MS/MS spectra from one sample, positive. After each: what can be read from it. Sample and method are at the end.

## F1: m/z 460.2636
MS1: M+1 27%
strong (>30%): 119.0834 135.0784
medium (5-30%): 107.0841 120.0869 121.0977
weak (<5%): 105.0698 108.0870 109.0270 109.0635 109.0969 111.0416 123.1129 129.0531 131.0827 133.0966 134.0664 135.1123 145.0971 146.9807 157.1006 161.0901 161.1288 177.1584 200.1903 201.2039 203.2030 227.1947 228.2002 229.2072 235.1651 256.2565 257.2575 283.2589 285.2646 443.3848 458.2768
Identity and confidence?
Fragments with one fitting formula: 107.0841 C8H11+. Formula: undetermined. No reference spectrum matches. tR 10.2 min. Energy setting: 34.

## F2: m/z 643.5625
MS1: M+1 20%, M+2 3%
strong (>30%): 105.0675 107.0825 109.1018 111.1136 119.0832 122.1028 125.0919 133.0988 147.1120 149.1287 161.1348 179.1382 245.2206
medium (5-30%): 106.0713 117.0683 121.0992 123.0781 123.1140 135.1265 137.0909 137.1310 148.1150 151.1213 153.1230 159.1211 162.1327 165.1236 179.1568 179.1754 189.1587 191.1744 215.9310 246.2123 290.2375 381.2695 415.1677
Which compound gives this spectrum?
Best ion formula, uncertain: C42H75O4+. A better scan would help confirm this. Much of the strong signal is not assigned to this ion. tR 10.4 min. Energy setting: 49.

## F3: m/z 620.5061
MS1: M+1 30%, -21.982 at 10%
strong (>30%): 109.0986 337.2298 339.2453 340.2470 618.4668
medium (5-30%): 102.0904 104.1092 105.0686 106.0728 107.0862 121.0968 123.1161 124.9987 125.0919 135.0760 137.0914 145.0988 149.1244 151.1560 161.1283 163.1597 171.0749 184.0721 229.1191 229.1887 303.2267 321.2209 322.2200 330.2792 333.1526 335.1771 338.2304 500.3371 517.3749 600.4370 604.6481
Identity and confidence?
Fragments with one fitting formula: 171.0749 C7H11N2O3+, 123.1161 C9H15+, 105.0686 C8H9+. Formula: undetermined. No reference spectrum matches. tR 10.4 min. Energy setting: 47.

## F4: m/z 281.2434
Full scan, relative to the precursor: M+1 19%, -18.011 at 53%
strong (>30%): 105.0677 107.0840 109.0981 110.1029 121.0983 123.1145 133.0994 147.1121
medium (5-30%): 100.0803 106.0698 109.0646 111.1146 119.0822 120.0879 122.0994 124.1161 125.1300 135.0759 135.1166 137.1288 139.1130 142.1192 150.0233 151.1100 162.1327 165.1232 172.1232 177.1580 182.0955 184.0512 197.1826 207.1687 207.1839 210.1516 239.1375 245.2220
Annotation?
Mass differences fit 2 H2O to 245.2220. Formula: undetermined. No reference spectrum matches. tR 10.3 min. Energy setting: 20.

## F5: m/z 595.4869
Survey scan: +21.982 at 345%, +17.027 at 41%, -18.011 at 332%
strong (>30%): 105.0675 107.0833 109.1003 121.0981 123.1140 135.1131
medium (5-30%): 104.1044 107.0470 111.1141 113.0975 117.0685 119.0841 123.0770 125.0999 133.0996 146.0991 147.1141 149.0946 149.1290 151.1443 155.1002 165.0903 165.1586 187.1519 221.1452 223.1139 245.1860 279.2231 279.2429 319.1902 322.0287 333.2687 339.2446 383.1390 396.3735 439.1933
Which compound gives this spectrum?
Fragments with one fitting formula: 165.0903 C10H13O2+, 133.0996 C10H13+, 119.0841 C9H11+, 117.0685 C9H9+, 109.1003 C8H13+. Formula: undetermined. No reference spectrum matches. tR 10.4 min. Energy setting: 45.

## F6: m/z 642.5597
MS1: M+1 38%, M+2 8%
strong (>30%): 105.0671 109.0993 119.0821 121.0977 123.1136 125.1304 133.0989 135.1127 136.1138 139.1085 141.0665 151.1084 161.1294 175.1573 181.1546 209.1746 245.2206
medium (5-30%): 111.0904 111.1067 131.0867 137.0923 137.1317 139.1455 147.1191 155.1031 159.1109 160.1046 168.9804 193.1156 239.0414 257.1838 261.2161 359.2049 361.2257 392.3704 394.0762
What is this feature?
Best ion formula, uncertain: C38H76NO6+. A better scan would help confirm this. Much of the strong signal is not assigned to this ion. tR 10.3 min. Energy setting: 49.

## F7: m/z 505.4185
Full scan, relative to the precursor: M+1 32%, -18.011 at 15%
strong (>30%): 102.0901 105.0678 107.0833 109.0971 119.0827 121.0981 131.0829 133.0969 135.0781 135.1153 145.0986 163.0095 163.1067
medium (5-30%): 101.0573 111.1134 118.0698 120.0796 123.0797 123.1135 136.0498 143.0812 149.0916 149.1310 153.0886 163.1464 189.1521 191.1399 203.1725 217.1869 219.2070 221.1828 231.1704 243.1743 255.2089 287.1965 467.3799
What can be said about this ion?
Fragments with one fitting formula: 163.1464 C12H19+, 149.1310 C11H17+, 135.1153 C10H15+, 123.0797 C8H11O+, 120.0796 C8H10N+. Formula: undetermined. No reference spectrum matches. tR 10.3 min. Energy setting: 38.

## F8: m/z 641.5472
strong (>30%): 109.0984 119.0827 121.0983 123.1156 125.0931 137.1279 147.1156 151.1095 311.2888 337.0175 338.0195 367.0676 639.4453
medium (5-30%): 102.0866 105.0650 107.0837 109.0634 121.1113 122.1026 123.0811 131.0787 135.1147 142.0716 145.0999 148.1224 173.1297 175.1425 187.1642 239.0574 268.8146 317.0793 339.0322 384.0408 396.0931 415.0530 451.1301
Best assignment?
Best ion formula, uncertain: C42H73O4+. Much of the strong signal is not assigned to this ion. tR 10.2 min. Energy setting: 49.

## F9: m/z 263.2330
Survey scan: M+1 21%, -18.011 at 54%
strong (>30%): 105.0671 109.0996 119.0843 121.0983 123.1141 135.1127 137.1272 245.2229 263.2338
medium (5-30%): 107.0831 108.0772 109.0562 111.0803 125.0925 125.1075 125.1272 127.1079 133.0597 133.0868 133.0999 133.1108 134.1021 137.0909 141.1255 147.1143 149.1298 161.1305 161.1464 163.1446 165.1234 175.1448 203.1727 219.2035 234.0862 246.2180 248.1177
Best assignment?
Mass differences fit H2O to 245.2229. Candidate ion formulas, none certain: C16H32NaO+ (score 0.18, explains 64%). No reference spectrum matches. tR 10.3 min. Energy setting: 19.

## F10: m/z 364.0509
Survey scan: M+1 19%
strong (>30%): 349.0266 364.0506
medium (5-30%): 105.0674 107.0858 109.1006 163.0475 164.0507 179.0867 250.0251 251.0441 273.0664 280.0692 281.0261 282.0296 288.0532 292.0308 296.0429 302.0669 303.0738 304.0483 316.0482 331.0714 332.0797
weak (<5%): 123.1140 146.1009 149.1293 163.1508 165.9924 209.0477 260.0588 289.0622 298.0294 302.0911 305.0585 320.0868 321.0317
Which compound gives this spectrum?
Mass differences fit CH4S to 316.0482. Fragments with one fitting formula: 109.1006 C8H13+. Formula: undetermined. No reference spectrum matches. tR 10.2 min. Energy setting: 27.

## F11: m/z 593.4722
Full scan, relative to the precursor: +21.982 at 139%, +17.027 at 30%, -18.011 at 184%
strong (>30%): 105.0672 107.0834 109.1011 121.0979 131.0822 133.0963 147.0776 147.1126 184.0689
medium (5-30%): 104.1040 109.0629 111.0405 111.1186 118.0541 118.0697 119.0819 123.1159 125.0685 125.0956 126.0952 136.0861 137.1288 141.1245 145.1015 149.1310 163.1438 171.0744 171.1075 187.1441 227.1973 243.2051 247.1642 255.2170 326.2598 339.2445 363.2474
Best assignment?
Best ion formula, uncertain: C36H65O6+. Much of the strong signal is not assigned to this ion. tR 10.3 min. Energy setting: 45.

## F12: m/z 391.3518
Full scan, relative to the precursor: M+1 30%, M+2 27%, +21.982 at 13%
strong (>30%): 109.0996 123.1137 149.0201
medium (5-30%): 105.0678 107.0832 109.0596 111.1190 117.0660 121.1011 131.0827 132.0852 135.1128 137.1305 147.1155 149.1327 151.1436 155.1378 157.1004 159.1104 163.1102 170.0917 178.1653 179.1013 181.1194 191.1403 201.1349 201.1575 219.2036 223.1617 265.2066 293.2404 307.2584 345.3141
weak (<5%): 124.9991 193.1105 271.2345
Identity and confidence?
Fragments with one fitting formula: 157.1004 C12H13+, 147.1155 C11H15+, 137.1305 C10H17+, 121.1011 C9H13+, 109.0996 C8H13+. Formula: undetermined. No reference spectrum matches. tR 10.3 min. Energy setting: 29.

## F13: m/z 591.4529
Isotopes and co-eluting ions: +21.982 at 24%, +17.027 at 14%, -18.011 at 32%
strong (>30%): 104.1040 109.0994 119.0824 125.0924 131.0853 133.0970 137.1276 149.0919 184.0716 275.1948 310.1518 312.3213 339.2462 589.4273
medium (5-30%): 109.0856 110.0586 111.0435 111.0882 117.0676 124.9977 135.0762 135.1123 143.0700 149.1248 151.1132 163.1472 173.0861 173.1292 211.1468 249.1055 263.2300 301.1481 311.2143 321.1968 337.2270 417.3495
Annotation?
Fragments with one fitting formula: 163.1472 C12H19+, 143.0700 C7H11O3+, 131.0853 C10H11+, 111.0435 C6H7O2+, 109.0994 C8H13+. Formula: undetermined. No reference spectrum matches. tR 10.2 min. Energy setting: 45.

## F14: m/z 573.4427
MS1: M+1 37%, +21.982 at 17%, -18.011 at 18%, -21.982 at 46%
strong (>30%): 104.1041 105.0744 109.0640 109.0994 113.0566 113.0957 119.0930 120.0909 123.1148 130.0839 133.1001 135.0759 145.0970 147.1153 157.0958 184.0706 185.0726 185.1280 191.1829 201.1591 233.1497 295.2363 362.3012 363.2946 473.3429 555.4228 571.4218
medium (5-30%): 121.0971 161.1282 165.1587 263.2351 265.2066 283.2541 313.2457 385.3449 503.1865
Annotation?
Fragments with one fitting formula: 147.1153 C11H15+, 133.1001 C10H13+, 113.0957 C7H13O+, 109.0994 C8H13+, 109.0640 C7H9O+. Formula: undetermined. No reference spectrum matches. tR 10.4 min. Energy setting: 43.

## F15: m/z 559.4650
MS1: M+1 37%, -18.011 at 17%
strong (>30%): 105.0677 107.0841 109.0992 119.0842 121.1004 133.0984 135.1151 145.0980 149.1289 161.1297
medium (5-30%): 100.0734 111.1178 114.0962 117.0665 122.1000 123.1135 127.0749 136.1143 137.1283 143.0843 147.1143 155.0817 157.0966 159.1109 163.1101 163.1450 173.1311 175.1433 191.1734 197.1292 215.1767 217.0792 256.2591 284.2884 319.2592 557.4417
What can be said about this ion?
Fragments with one fitting formula: 173.1311 C13H17+, 143.0843 C11H11+, 135.1151 C10H15+, 127.0749 C7H11O2+, 121.1004 C9H13+, 119.0842 C9H11+, 107.0841 C8H11+. Formula: undetermined. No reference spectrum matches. tR 10.2 min. Energy setting: 42.

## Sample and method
Species: Homo sapiens
Mass spectrometer: Agilent 6550 QTOF
Material: follicular fluid
Method: RPLC positive mode
Run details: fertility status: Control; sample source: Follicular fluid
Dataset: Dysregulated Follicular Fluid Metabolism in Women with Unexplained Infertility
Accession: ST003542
